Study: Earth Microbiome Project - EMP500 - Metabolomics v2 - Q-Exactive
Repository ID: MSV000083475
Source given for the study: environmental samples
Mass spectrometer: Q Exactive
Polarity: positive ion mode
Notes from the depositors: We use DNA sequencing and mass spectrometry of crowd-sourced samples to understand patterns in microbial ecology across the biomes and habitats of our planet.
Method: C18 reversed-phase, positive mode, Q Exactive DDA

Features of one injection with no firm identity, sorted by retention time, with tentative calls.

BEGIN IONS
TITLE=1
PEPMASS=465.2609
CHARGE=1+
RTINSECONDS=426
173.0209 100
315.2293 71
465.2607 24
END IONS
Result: Best ion formula, uncertain: C27H38NaO5+. Class: Prenol lipids.
Peaks: 173.0209 = C8H6NaO3+; 315.2293 = C19H32NaO2+; 465.2607 = precursor

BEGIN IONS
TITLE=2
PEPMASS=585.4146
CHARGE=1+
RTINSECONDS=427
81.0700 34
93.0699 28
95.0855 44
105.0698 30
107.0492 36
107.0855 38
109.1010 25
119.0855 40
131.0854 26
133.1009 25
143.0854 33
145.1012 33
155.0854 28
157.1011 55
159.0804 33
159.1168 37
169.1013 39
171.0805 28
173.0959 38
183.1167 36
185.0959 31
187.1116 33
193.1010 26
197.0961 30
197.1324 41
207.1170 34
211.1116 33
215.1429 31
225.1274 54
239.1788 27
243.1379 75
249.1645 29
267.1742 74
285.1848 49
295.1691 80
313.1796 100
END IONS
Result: Best ion formula, uncertain: C36H57O6+.
Peaks: 81.0700 = C6H9+; 93.0699 = C7H9+; 95.0855 = C7H11+; 105.0698 = C8H9+; 107.0492 = C7H7O+; 107.0855 = C8H11+; 109.1010 = C8H13+; 119.0855 = C9H11+; 131.0854 = C10H11+; 143.0854 = C11H11+; 155.0854 = C12H11+; 157.1011 = C12H13+; 159.0804 = C11H11O+; 169.1013 = C13H13+; 171.0805 = C12H11O+; 173.0959 = C12H13O+; 183.1167 = C14H15+; 185.0959 = C13H13O+; 187.1116 = C13H15O+; 193.1010 = C15H13+; 197.0961 = C14H13O+; 197.1324 = C15H17+; 207.1170 = C16H15+; 211.1116 = C15H15O+; 215.1429 = C15H19O+; 225.1274 = C16H17O+; 239.1788 = C18H23+; 243.1379 = C16H19O2+; 249.1645 = C19H21+; 267.1742 = C19H23O+; 285.1848 = C19H25O2+; 295.1691 = C20H23O2+; 313.1796 = C20H25O3+

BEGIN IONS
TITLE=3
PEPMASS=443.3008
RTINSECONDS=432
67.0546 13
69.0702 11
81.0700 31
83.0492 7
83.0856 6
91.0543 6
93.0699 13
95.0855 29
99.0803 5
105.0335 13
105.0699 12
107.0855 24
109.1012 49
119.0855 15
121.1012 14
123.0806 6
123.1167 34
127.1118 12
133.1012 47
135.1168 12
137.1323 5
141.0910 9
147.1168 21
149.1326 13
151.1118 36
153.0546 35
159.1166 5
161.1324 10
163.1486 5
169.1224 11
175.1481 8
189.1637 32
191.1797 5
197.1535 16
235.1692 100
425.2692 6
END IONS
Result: Best ion formula, uncertain: C24H43O7+. Another ion of the same compound would help confirm this.
Peaks: 67.0546 = C5H7+; 69.0702 = C5H9+; 81.0700 = C6H9+; 83.0492 = C5H7O+; 83.0856 = C6H11+; 91.0543 = C7H7+; 93.0699 = C7H9+; 95.0855 = C7H11+; 99.0803 = C6H11O+; 105.0335 = C7H5O+; 105.0699 = C8H9+; 107.0855 = C8H11+; 109.1012 = C8H13+; 119.0855 = C9H11+; 123.0806 = C8H11O+; 123.1167 = C9H15+; 127.1118 = C8H15O+; 137.1323 = C10H17+; 141.0910 = C8H13O2+; 147.1168 = C11H15+; 149.1326 = C11H17+; 151.1118 = C10H15O+; 153.0546 = C8H9O3+; 161.1324 = C12H17+; 163.1486 = C12H19+; 169.1224 = C10H17O2+; 175.1481 = C13H19+; 189.1637 = C14H21+; 191.1797 = C14H23+; 197.1535 = C12H21O2+; 235.1692 = C15H23O2+

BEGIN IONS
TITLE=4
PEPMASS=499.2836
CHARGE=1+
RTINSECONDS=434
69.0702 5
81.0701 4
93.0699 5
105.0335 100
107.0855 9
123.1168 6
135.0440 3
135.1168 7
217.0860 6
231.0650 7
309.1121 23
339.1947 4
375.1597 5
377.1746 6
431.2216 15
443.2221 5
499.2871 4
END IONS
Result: Best ion formula, uncertain: C33H39O4+. Another ion of the same compound would help confirm this.
Peaks: 69.0702 = C5H9+; 93.0699 = C7H9+; 105.0335 = C7H5O+; 107.0855 = C8H11+; 123.1168 = C9H15+; 217.0860 = C13H13O3+; 231.0650 = C13H11O4+; 309.1121 = C19H17O4+; 375.1597 = C24H23O4+; 377.1746 = C24H25O4+; 431.2216 = C28H31O4+; 443.2221 = C29H31O4+; 499.2871 = precursor

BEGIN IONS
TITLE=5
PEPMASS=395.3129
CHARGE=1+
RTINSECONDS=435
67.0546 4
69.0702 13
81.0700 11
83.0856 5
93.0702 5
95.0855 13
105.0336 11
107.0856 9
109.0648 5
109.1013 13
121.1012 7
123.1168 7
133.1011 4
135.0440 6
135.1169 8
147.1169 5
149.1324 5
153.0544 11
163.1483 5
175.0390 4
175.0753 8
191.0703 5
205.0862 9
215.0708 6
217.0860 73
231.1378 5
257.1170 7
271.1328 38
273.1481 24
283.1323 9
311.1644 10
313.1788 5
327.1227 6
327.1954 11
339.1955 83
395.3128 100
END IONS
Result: Low-mass fragments fit 163.1483 C12H19+, 153.0544 C8H9O3+, 149.1324 C11H17+, 147.1169 C11H15+, 123.1168 C9H15+, 109.1013 C8H13+, 109.0648 C7H9O+, 107.0856 C8H11+, 95.0855 C7H11+, 93.0702 C7H9+, 83.0856 C6H11+, 81.0700 C6H9+, 69.0702 C5H9+. No confident formula. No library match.

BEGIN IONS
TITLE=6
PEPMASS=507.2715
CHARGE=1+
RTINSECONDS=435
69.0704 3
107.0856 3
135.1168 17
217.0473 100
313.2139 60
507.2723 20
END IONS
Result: Best ion formula, uncertain: C29H40NaO6+.
Peaks: 217.0473 = C10H10NaO4+; 313.2139 = C19H30NaO2+; 507.2723 = precursor

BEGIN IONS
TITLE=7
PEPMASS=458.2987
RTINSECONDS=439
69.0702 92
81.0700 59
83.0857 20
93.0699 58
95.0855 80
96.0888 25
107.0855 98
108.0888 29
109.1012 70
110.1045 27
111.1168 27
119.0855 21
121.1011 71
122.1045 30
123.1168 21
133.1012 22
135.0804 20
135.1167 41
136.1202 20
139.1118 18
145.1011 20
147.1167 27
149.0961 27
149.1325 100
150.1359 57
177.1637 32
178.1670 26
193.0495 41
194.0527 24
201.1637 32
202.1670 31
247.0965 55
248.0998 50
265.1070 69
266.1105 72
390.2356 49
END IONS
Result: The ion is C28H41O5+. What was isolated is the M+1 isotope of that ion.

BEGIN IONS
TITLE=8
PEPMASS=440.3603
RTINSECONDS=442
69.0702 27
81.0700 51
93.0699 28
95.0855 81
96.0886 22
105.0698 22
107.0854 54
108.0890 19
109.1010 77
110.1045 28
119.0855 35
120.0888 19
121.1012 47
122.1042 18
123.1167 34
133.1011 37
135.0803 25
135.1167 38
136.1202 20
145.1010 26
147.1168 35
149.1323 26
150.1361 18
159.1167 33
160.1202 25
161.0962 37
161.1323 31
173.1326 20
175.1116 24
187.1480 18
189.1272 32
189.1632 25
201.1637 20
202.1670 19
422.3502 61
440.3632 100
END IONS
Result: Mass differences fit H2O to 422.3502. Low-mass fragments fit 173.1326 C13H17+, 161.1323 C12H17+, 149.1323 C11H17+, 147.1168 C11H15+, 135.0803 C9H11O+, 123.1167 C9H15+, 119.0855 C9H11+, 109.1010 C8H13+, 107.0854 C8H11+, 105.0698 C8H9+, 95.0855 C7H11+, 93.0699 C7H9+, 81.0700 C6H9+, 69.0702 C5H9+. No confident formula. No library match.
